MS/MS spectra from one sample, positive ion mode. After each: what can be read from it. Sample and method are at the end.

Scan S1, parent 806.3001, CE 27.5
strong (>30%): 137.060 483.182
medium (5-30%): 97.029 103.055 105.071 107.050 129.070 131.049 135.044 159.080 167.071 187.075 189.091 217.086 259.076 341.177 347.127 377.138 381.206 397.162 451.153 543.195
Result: By mass alone: 167.071 C9H11O3+, 129.070 C10H9+, 107.050 C7H7O+. No formula scored well. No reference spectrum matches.

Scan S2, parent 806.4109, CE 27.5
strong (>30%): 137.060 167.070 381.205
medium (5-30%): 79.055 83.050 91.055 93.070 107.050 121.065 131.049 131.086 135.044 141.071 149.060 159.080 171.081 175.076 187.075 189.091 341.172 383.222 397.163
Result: By mass alone: 159.080 C11H11O+, 107.050 C7H7O+, 79.055 C6H7+. No formula scored well. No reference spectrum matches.

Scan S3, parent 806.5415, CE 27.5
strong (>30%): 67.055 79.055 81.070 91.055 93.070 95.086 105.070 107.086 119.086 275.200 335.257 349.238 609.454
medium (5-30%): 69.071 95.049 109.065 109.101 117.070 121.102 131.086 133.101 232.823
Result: By mass alone: 95.086 C7H11+, 93.070 C7H9+, 81.070 C6H9+. No formula scored well. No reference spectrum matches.

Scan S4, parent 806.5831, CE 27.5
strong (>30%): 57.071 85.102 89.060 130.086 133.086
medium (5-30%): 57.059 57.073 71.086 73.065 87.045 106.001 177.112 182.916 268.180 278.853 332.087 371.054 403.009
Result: Assigned ions: 133.086 C6H13O3+, 89.060 C4H9O2+, 85.102 C6H13+, 57.071 C4H9+. Tentative composition C39H84NO15+.

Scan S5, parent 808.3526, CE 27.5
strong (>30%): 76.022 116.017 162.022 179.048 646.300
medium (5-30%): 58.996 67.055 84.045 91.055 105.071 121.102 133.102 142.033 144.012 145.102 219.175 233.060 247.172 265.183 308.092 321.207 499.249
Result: Mass differences fit C6H10O5 to 646.300. By mass alone: 121.102 C9H13+. No formula scored well. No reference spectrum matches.

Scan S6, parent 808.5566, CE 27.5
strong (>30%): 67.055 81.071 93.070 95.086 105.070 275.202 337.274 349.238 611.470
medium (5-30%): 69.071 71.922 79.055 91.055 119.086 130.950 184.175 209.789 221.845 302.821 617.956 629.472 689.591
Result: By mass alone: 119.086 C9H11+, 105.070 C8H9+, 93.070 C7H9+. No formula scored well. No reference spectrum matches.

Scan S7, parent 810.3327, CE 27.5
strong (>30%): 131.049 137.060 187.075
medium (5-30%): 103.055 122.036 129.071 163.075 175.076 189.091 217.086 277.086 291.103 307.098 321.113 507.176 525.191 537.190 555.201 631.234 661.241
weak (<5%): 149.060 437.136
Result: By mass alone: 129.071 C10H9+, 103.055 C8H7+. No formula scored well. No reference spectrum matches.

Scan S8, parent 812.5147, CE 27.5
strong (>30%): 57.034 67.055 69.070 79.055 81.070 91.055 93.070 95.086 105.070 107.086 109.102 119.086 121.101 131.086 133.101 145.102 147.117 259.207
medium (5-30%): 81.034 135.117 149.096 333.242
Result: By mass alone: 93.070 C7H9+, 91.055 C7H7+, 81.070 C6H9+. No formula scored well. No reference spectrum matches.

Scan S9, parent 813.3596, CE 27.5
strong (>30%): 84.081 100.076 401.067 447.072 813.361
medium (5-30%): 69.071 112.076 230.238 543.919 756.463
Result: By mass alone: 112.076 C6H10NO+, 100.076 C5H10NO+, 84.081 C5H10N+. No formula scored well. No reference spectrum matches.

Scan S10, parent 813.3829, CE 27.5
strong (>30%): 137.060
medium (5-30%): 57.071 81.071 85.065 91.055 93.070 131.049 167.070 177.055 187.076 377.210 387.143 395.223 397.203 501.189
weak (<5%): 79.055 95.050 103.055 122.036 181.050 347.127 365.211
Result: By mass alone: 93.070 C7H9+, 91.055 C7H7+, 85.065 C5H9O+. No formula scored well. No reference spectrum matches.

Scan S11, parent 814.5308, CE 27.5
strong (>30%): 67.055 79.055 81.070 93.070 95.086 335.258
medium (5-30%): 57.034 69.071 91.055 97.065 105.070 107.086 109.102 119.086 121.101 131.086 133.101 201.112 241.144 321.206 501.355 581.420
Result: By mass alone: 95.086 C7H11+, 93.070 C7H9+, 81.070 C6H9+. No formula scored well. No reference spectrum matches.

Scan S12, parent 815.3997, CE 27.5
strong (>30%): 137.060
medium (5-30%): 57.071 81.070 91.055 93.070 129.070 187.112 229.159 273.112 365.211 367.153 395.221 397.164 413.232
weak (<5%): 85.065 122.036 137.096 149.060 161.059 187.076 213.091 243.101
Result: By mass alone: 129.070 C10H9+, 93.070 C7H9+, 91.055 C7H7+. No formula scored well. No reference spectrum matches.

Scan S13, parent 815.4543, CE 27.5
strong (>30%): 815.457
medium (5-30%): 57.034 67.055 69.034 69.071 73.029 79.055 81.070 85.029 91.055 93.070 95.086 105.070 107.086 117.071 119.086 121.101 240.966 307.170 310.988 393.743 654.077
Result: By mass alone: 95.086 C7H11+, 93.070 C7H9+, 81.070 C6H9+. No formula scored well. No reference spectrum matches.

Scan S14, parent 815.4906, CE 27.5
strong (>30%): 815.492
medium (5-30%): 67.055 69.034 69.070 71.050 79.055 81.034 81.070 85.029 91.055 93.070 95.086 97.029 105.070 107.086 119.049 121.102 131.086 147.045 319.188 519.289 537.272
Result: Tentative composition C44H72NaO12+.

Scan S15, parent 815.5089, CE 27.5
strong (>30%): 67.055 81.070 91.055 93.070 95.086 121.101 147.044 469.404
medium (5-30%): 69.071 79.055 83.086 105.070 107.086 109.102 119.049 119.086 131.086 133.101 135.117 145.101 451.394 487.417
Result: By mass alone: 121.101 C9H13+, 95.086 C7H11+, 81.070 C6H9+. No formula scored well. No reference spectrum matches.

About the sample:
Species named by the depositors: Ginkgo biloba
Instrument: Q Exactive
Dataset: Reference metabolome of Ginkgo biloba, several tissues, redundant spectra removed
